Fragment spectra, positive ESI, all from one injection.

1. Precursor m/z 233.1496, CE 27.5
**intense [30-100%]** 74.0608 [C3H8NO+]
**moderate [10-30%]** 56.0504 [C3H6N+]	86.0970 [C5H12N+]	132.1020 [C6H14NO2+]
**faint [0-10%]** 187.1441 [C9H19N2O2+ loss of CH2O2]	233.1497 [C10H21N2O4+ precursor]
Likely formula C10H20N2O4 ([M+H]+, ion C10H21N2O4+). (p = 0.99).
Ranked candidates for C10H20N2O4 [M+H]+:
- Threonylleucine, CC(C)CC(NC(=O)C(N)C(C)O)C(=O)O, p=0.30
- Thr-Ile, CCC(C)C(NC(=O)C(N)C(C)O)C(=O)O, p=0.10
- other, p=0.60

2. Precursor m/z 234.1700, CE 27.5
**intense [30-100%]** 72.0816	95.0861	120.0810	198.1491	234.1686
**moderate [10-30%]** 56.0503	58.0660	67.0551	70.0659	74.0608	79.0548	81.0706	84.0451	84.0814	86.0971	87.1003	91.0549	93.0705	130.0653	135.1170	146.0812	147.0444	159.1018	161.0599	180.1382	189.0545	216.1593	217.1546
Precursor loses H2O to 216.1593, 2 H2O to 198.1491, 3 H2O to 180.1382. By mass alone: 159.1018 C8H15O3+, 146.0812 C6H12NO3+, 86.0971 C5H12N+, 84.0814 C5H10N+. Commonly read as 86.0971 (leucine or isoleucine immonium), 84.0814 (lysine or pipecolate immonium), though other structures fit.

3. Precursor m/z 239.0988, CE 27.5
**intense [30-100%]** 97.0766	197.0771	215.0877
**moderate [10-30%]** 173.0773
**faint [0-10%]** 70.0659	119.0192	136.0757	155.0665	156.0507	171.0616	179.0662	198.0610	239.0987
By mass alone: 97.0766 C5H9N2+.
